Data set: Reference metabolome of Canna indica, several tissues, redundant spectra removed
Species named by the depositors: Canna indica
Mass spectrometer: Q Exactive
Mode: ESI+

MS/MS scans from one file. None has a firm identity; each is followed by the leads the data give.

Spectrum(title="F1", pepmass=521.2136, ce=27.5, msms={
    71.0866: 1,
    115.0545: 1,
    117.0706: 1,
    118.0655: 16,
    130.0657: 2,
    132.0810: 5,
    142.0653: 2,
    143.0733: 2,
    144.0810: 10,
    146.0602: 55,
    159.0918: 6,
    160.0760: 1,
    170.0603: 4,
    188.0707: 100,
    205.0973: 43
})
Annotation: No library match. Ranked ion formulas (unconfirmed): C25H33N2O10+ (97% of fragment height); C26H37N2O5S2+ (97% of fragment height). Fragments with one fitting formula: 159.0918 C10H11N2+, 146.0602 C9H8NO+, 144.0810 C10H10N+, 132.0810 C9H10N+, 118.0655 C8H8N+.

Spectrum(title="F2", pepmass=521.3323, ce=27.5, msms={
    55.0551: (24, "C4H7+"),
    67.0551: (33, "C5H7+"),
    69.0342: (12, "C4H5O+"),
    69.0707: (34, "C5H9+"),
    79.0550: (18, "C6H7+"),
    81.0342: (22, "C5H5O+"),
    81.0706: (100, "C6H9+"),
    83.0862: (13, "C6H11+"),
    85.0291: (15, "C4H5O2+"),
    91.0547: (12, "C7H7+"),
    93.0705: (46, "C7H9+"),
    95.0496: (11, "C6H7O+"),
    95.0862: (72, "C7H11+"),
    97.1017: (22, "C7H13+"),
    105.0704: (20, "C8H9+"),
    107.0860: (41, "C8H11+"),
    109.0290: (21, "C6H5O2+"),
    109.1016: (31, "C8H13+"),
    111.0806: (12, "C7H11O+"),
    119.0858: (18, "C9H11+"),
    121.1015: (33, "C9H13+"),
    123.1171: (52, "C9H15+"),
    127.0389: (19, "C6H7O3+"),
    133.1014: (15, "C10H13+"),
    135.1172: (17, "C10H15+"),
    137.1327: (14, "C10H17+"),
    139.1115: (13, "C9H15O+"),
    145.1011: (12, "C11H13+"),
    147.1170: (16, "C11H15+"),
    149.1326: (31, "C11H17+"),
    153.0184: (40, "C7H5O4+"),
    273.0755: 43,
    305.2479: 30,
    431.2803: (19, "C26H39O5+ loss of H10O5"),
    449.2917: (17, "C26H41O6+ loss of H8O4"),
    467.3012: (19, "C26H43O7+ loss of 3 H2O")
})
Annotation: Ion C26H49O10+, likely [M+H]+ of C26H48O10; structure open. Estimated probability 0.73.

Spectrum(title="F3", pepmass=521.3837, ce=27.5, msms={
    55.0188: (4, "C3H3O+"),
    55.0551: (18, "C4H7+"),
    57.0708: (29, "C4H9+"),
    67.0551: (23, "C5H7+"),
    69.0707: (12, "C5H9+"),
    71.0863: (22, "C5H11+"),
    79.0549: (22, "C6H7+"),
    81.0342: (4, "C5H5O+"),
    81.0706: (27, "C6H9+"),
    83.0498: (5, "C5H7O+"),
    83.0862: (16, "C6H11+"),
    85.1019: (11, "C6H13+"),
    91.0547: (12, "C7H7+"),
    93.0704: (28, "C7H9+"),
    95.0496: (6, "C6H7O+"),
    95.0861: (40, "C7H11+"),
    97.0651: (5, "C6H9O+"),
    97.1018: (6, "C7H13+"),
    105.0703: (8, "C8H9+"),
    107.0495: (8, "C7H7O+"),
    107.0859: (17, "C8H11+"),
    109.1016: (9, "C8H13+"),
    117.0702: (8, "C9H9+"),
    119.0858: (6, "C9H11+"),
    121.0652: (4, "C8H9O+"),
    121.1015: (8, "C9H13+"),
    123.1172: (3, "C9H15+"),
    135.1169: (29, "C10H15+"),
    145.1012: (19, "C11H13+"),
    163.1118: (34, "C11H15O+"),
    181.1224: (9, "C11H17O2+"),
    184.0734: 6,
    209.1167: 5,
    227.1278: (65, "C12H19O4+"),
    239.2366: 6,
    521.3842: (100, "C31H53O6+ precursor")
})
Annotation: Best ion formula, uncertain: C31H53O6+. Estimated probability 0.81.

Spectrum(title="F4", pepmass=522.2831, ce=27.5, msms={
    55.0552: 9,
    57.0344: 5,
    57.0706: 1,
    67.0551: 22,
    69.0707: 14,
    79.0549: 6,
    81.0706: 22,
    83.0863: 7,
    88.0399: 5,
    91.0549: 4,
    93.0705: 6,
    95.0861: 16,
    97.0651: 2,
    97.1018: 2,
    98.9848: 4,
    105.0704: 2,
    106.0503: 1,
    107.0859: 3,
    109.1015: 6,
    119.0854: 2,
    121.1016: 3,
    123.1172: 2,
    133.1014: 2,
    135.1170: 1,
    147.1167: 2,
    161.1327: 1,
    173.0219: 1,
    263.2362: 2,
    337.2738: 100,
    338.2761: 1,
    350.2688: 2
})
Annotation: Composition C24H45NO9P+; not identified further.

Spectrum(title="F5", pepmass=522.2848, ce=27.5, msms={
    55.0552: (14, "C4H7+"),
    57.0344: (5, "C3H5O+"),
    60.0453: (16, "C2H6NO+"),
    60.0816: (9, "C3H10N+"),
    67.0551: (36, "C5H7+"),
    69.0708: (16, "C5H9+"),
    70.0296: (6, "C3H4NO+"),
    79.0550: (11, "C6H7+"),
    81.0706: (39, "C6H9+"),
    83.0863: (9, "C6H11+"),
    86.0971: (25, "C5H12N+"),
    87.1004: 7,
    88.0400: (77, "C3H6NO2+"),
    91.0550: (7, "C7H7+"),
    93.0704: (12, "C7H9+"),
    95.0861: (28, "C7H11+"),
    98.9847: (44, "H4O4P+"),
    104.1075: (41, "C5H14NO+"),
    105.0704: (4, "C8H9+"),
    105.1108: 13,
    106.0504: (39, "C3H8NO3+"),
    107.0860: (8, "C8H11+"),
    109.1016: (11, "C8H13+"),
    121.1016: (6, "C9H13+"),
    123.1172: (6, "C9H15+"),
    125.0001: (14, "C2H6O4P+"),
    155.0104: (24, "C3H8O5P+"),
    173.0210: (8, "C3H10O6P+"),
    184.0735: (40, "C5H15NO4P+"),
    185.0772: 16,
    186.0780: 13,
    245.2271: (8, "C18H29+"),
    263.2372: (21, "C18H31O+"),
    337.2738: (100, "C21H37O3+ loss of C3H8NO6P"),
    350.2701: (9, "C21H36NO3+ loss of C3H9O6P"),
    504.3363: 5
})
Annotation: A weak lead: LPS 18:2, C24H44NO9P, [M+H]+. Estimated probability 0.69.

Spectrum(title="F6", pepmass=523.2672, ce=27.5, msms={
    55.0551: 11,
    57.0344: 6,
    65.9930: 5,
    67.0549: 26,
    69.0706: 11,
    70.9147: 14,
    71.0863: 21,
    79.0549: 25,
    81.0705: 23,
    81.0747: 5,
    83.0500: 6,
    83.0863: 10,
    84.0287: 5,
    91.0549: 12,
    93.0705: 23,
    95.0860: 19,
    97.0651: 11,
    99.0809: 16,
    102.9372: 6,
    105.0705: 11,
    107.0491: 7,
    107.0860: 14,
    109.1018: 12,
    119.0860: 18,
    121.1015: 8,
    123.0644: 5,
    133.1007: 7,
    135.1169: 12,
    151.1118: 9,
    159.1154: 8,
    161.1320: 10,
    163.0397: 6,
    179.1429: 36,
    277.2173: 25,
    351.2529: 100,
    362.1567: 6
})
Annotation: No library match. No formula scored well. Fragments with one fitting formula: 151.1118 C10H15O+, 135.1169 C10H15+, 121.1015 C9H13+, 119.0860 C9H11+, 109.1018 C8H13+, 107.0860 C8H11+, 107.0491 C7H7O+, 105.0705 C8H9+, 99.0809 C6H11O+, 97.0651 C6H9O+, 95.0860 C7H11+, 93.0705 C7H9+, 91.0549 C7H7+, 83.0863 C6H11+, 81.0705 C6H9+, 79.0549 C6H7+, 71.0863 C5H11+, 69.0706 C5H9+, 67.0549 C5H7+.

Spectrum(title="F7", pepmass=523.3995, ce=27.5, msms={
    55.0552: (11, "C4H7+"),
    57.0345: (20, "C3H5O+"),
    57.0708: (41, "C4H9+"),
    67.0551: (28, "C5H7+"),
    69.0705: (8, "C5H9+"),
    71.0864: (28, "C5H11+"),
    79.0550: (14, "C6H7+"),
    81.0342: (88, "C5H5O+"),
    81.0706: (26, "C6H9+"),
    83.0861: (27, "C6H11+"),
    85.1018: (15, "C6H13+"),
    91.0548: (18, "C7H7+"),
    93.0705: (12, "C7H9+"),
    95.0496: (22, "C6H7O+"),
    95.0861: (25, "C7H11+"),
    104.1074: 5,
    105.0703: (12, "C8H9+"),
    107.0494: (6, "C7H7O+"),
    109.1017: (11, "C8H13+"),
    111.0805: (6, "C7H11O+"),
    119.0857: (14, "C9H11+"),
    121.1012: (5, "C9H13+"),
    129.0705: (9, "C10H9+"),
    131.0859: (9, "C10H11+"),
    133.1013: (5, "C10H13+"),
    147.1165: (9, "C11H15+"),
    157.1010: (10, "C12H13+"),
    175.1118: (10, "C12H15O+"),
    184.0733: 7,
    193.1223: (40, "C12H17O2+"),
    211.1336: (8, "C12H19O3+"),
    239.2362: 5,
    267.1593: (86, "C15H23O4+"),
    313.2737: 100,
    505.3905: (62, "C31H53O5+ loss of H2O"),
    523.4021: (17, "C31H55O6+ precursor")
})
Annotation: Ion C31H55O6+, likely [M+H]+ of C31H54O6; structure open. Estimated probability 0.82.

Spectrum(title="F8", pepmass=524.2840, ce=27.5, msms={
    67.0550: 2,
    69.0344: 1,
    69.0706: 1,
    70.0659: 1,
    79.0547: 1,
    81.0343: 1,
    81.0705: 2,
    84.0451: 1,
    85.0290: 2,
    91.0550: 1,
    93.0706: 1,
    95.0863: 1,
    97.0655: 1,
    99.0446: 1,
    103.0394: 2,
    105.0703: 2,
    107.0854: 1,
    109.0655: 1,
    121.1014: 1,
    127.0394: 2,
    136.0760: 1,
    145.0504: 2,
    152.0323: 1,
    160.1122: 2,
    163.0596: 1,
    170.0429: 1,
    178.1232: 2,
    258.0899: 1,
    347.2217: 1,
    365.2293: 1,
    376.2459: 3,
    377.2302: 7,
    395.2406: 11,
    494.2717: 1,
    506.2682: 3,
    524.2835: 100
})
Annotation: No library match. No formula scored well. Fragments with one fitting formula: 160.1122 C11H14N+, 145.0504 C6H9O4+, 136.0760 C8H10NO+, 127.0394 C6H7O3+, 121.1014 C9H13+, 109.0655 C7H9O+, 107.0854 C8H11+, 105.0703 C8H9+, 103.0394 C4H7O3+, 99.0446 C5H7O2+, 97.0655 C6H9O+, 95.0863 C7H11+, 93.0706 C7H9+, 91.0550 C7H7+, 85.0290 C4H5O2+, 84.0451 C4H6NO+, 81.0705 C6H9+, 81.0343 C5H5O+, 79.0547 C6H7+, 69.0706 C5H9+.

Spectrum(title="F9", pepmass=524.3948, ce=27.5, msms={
    55.0551: (12, "C4H7+"),
    57.0344: (12, "C3H5O+"),
    57.0707: 3,
    59.0500: 4,
    67.0551: (100, "C5H7+"),
    69.0708: (8, "C5H9+"),
    69.9560: 5,
    71.0499: 4,
    79.0550: (21, "C6H7+"),
    81.0706: (35, "C6H9+"),
    83.0862: (9, "C6H11+"),
    91.0549: (14, "C7H7+"),
    93.0704: (24, "C7H9+"),
    95.0861: (26, "C7H11+"),
    105.0704: (8, "C8H9+"),
    107.0859: (15, "C8H11+"),
    109.1016: (75, "C8H13+"),
    111.0808: 3,
    117.0703: 3,
    119.0858: (9, "C9H11+"),
    121.1015: (10, "C9H13+"),
    123.1168: 3,
    131.0855: (4, "C10H11+"),
    133.1013: 4,
    135.1170: (6, "C10H15+"),
    137.0962: 3,
    149.1324: 3,
    155.1066: (9, "C9H15O2+"),
    159.1171: 3,
    173.1177: (18, "C9H17O3+"),
    229.1436: (81, "C12H21O4+"),
    243.2108: 3,
    261.2214: (10, "C18H29O+"),
    317.2467: 3,
    335.2582: (63, "C21H35O3+ loss of C9H19NO3"),
    489.3578: (50, "C30H49O5+ loss of H2O + NH3")
})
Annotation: Best ion formula, uncertain: C30H54NO6+.

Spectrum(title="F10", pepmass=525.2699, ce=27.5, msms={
    55.0551: (7, "C4H7+"),
    67.0551: (11, "C5H7+"),
    69.0343: (8, "C4H5O+"),
    69.0707: (7, "C5H9+"),
    79.0549: (13, "C6H7+"),
    81.0341: (9, "C5H5O+"),
    81.0706: (18, "C6H9+"),
    83.0499: (10, "C5H7O+"),
    83.0863: (5, "C6H11+"),
    85.0292: (9, "C4H5O2+"),
    85.0657: (5, "C5H9O+"),
    91.0548: (10, "C7H7+"),
    93.0704: (18, "C7H9+"),
    95.0862: (15, "C7H11+"),
    105.0703: (16, "C8H9+"),
    107.0860: (15, "C8H11+"),
    109.1016: (14, "C8H13+"),
    113.0963: (5, "C7H13O+"),
    119.0858: (20, "C9H11+"),
    121.1014: (22, "C9H13+"),
    123.1171: (7, "C9H15+"),
    127.0392: (5, "C6H7O3+"),
    131.0857: (4, "C10H11+"),
    133.1013: (38, "C10H13+"),
    135.1169: (6, "C10H15+"),
    137.0962: (23, "C9H13O+"),
    147.0441: (6, "C9H7O2+"),
    147.1168: (7, "C11H15+"),
    149.0965: (5, "C10H13O+"),
    151.1119: (12, "C10H15O+"),
    161.0959: (5, "C11H13O+"),
    161.1326: (5, "C12H17+"),
    175.1483: (20, "C13H19+"),
    203.1428: (6, "C14H19O+"),
    259.2059: (28, "C18H27O+"),
    277.2163: (100, "C18H29O2+")
})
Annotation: Best ion formula, uncertain: C27H41O10+. Estimated probability 0.81.

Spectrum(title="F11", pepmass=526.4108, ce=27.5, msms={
    55.0551: (14, "C4H7+"),
    57.0345: (10, "C3H5O+"),
    57.0707: (5, "C4H9+"),
    59.0499: 3,
    67.0551: (100, "C5H7+"),
    69.0709: (14, "C5H9+"),
    71.0863: (5, "C5H11+"),
    79.0549: (11, "C6H7+"),
    81.0706: (37, "C6H9+"),
    83.0863: (15, "C6H11+"),
    85.0655: 3,
    89.0604: 40,
    91.0548: (11, "C7H7+"),
    93.0704: (10, "C7H9+"),
    95.0862: (26, "C7H11+"),
    97.1016: (5, "C7H13+"),
    105.0705: (4, "C8H9+"),
    107.0859: (7, "C8H11+"),
    109.1016: (74, "C8H13+"),
    111.0811: (6, "C7H11O+"),
    119.0860: (7, "C9H11+"),
    121.1014: (4, "C9H13+"),
    123.1178: 3,
    133.0861: 21,
    133.1017: 4,
    135.1167: (4, "C10H15+"),
    155.1068: (5, "C9H15O2+"),
    163.1481: 2,
    173.1175: (17, "C9H17O3+"),
    177.1124: 9,
    229.1437: (68, "C12H21O4+"),
    229.1662: 5,
    263.2376: (5, "C18H31O+"),
    327.2010: 22,
    337.2740: (59, "C21H37O3+ loss of C9H19NO3"),
    491.3735: (63, "C30H51O5+ loss of H2O + NH3")
})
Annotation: Best ion formula, uncertain: C30H56NO6+.

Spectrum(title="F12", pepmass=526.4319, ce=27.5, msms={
    55.0550: 3,
    57.0708: (64, "C4H9+"),
    69.0708: (8, "C5H9+"),
    71.0864: (53, "C5H11+"),
    73.0655: (4, "C4H9O+"),
    83.0862: 4,
    85.1019: (35, "C6H13+"),
    87.0446: (5, "C4H7O2+"),
    89.0604: 100,
    95.0858: 1,
    97.1018: 3,
    99.1173: (9, "C7H15+"),
    105.0703: 1,
    107.0704: 2,
    111.1172: (5, "C8H15+"),
    113.1329: (4, "C8H17+"),
    117.0914: (4, "C6H13O2+"),
    125.1326: 4,
    127.1482: (4, "C9H19+"),
    130.0862: 3,
    133.0862: 71,
    161.1167: 2,
    177.1124: 32,
    183.2108: 2,
    184.0731: 3,
    195.1226: 2,
    221.1387: 8,
    239.1485: 5,
    271.2633: (4, "C17H35O2+"),
    283.1747: 7,
    315.2896: 8,
    327.2018: (29, "C14H31O8+ loss of C13H29N"),
    421.3508: 2,
    465.3791: 2,
    509.4056: (38, "C27H57O8+ loss of NH3"),
    526.4243: 5
})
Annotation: [M+NH4]+ of C27H56O8; a weak lead is CCCCCCCCCCCCCOCCOCCOCCOCCOCCOCCOCCO or something close to it. Class: Organooxygen compounds. Estimated probability 0.68.
Possible structures for C27H56O8 [M+NH4]+ (probability): CCCCCCCCCCCCCOCCOCCOCCOCCOCCOCCOCCO 0.68; CC(C)CCCCCCCCCCOCCOCCOCCOCCOCCOCCOCCO 0.04; other 0.28

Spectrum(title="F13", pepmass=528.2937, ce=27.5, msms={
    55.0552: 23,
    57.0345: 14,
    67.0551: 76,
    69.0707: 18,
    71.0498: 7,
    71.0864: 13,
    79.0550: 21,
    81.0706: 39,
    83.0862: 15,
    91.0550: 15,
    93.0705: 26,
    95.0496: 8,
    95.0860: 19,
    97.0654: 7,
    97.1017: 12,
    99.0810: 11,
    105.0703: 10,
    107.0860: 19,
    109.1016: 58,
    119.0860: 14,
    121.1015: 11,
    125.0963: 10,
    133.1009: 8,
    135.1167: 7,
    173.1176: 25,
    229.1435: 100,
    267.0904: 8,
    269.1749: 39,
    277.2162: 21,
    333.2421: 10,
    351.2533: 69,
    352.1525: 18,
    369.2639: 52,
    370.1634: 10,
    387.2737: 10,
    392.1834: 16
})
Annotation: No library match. No formula scored well. Fragments with one fitting formula: 173.1176 C9H17O3+, 125.0963 C8H13O+, 121.1015 C9H13+, 119.0860 C9H11+, 109.1016 C8H13+, 107.0860 C8H11+, 105.0703 C8H9+, 99.0810 C6H11O+, 97.1017 C7H13+, 97.0654 C6H9O+, 95.0860 C7H11+, 95.0496 C6H7O+, 93.0705 C7H9+, 91.0550 C7H7+, 83.0862 C6H11+, 81.0706 C6H9+, 79.0550 C6H7+, 71.0498 C4H7O+.

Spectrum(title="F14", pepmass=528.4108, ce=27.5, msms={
    55.0551: (13, "C4H7+"),
    57.0344: (4, "C3H5O+"),
    57.0708: (27, "C4H9+"),
    67.0551: (5, "C5H7+"),
    69.0707: (17, "C5H9+"),
    71.0864: (27, "C5H11+"),
    73.0656: (6, "C4H9O+"),
    79.0548: 3,
    81.0340: 2,
    81.0706: (5, "C6H9+"),
    83.0862: (19, "C6H11+"),
    85.1019: (23, "C6H13+"),
    87.0446: 4,
    89.0604: (80, "C4H9O2+"),
    93.0705: (4, "C7H9+"),
    95.0863: (5, "C7H11+"),
    97.1018: (13, "C7H13+"),
    98.9846: 4,
    99.1171: 2,
    107.0858: 4,
    109.1016: 2,
    111.1172: 3,
    117.0915: (4, "C6H13O2+"),
    120.9665: 2,
    121.1013: 2,
    133.0861: (44, "C6H13O3+"),
    141.1636: 2,
    177.1123: (19, "C8H17O4+"),
    185.1900: (5, "C12H25O+"),
    192.0034: 3,
    221.1387: 4,
    229.2163: (8, "C14H29O2+"),
    273.2422: 6,
    311.2581: 100,
    371.2286: (8, "C16H35O9+ loss of C10H23N"),
    511.3844: (13, "C26H55O9+ loss of NH3")
})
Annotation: Composition C26H58NO9+; not identified further. Class: Organooxygen compounds. Estimated probability 1.00.

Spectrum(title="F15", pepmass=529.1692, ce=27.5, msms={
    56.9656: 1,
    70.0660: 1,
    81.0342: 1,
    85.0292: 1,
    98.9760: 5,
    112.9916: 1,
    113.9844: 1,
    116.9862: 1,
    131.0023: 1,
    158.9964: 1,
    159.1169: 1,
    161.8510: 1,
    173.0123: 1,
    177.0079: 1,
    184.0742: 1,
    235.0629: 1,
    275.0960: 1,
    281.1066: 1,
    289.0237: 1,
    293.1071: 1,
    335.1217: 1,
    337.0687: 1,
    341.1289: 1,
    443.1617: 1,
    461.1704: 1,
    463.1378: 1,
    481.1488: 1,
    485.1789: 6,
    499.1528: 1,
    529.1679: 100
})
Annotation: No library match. No formula scored well. Fragments with one fitting formula: 85.0292 C4H5O2+, 81.0342 C5H5O+.

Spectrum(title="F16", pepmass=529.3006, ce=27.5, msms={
    53.0394: (5, "C4H5+"),
    55.0187: (8, "C3H3O+"),
    55.0552: (11, "C4H7+"),
    57.0343: (5, "C3H5O+"),
    67.0551: (21, "C5H7+"),
    69.0343: (5, "C4H5O+"),
    69.0708: (22, "C5H9+"),
    69.9202: 5,
    69.9242: 6,
    79.0549: (18, "C6H7+"),
    81.0343: (13, "C5H5O+"),
    81.0706: (25, "C6H9+"),
    83.0498: (5, "C5H7O+"),
    83.0862: (6, "C6H11+"),
    91.0548: (21, "C7H7+"),
    93.0704: (20, "C7H9+"),
    95.0129: (6, "C5H3O2+"),
    95.0498: (7, "C6H7O+"),
    95.0862: (17, "C7H11+"),
    97.0653: (12, "C6H9O+"),
    105.0703: (26, "C8H9+"),
    107.0496: (13, "C7H7O+"),
    107.0859: (9, "C8H11+"),
    109.1018: (6, "C8H13+"),
    117.0698: (6, "C9H9+"),
    119.0858: (15, "C9H11+"),
    121.1012: (6, "C9H13+"),
    123.0808: (5, "C8H11O+"),
    127.0395: (5, "C6H7O3+"),
    131.0861: (8, "C10H11+"),
    133.1013: (15, "C10H13+"),
    145.1012: (8, "C11H13+"),
    179.1436: (6, "C12H19O+"),
    275.2009: (33, "C18H27O2+"),
    293.2106: 16,
    349.2372: 100
})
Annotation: Composition C27H45O10+; not identified further. Estimated probability 0.95.
Possible structures for C27H44O10 [M+H]+ (probability): CCC=CCC1C(=O)C=CC1CCCCCCCC(=O)OCC(O)COC1OC(CO)C(O)C(O)C1O 0.11; other 0.89
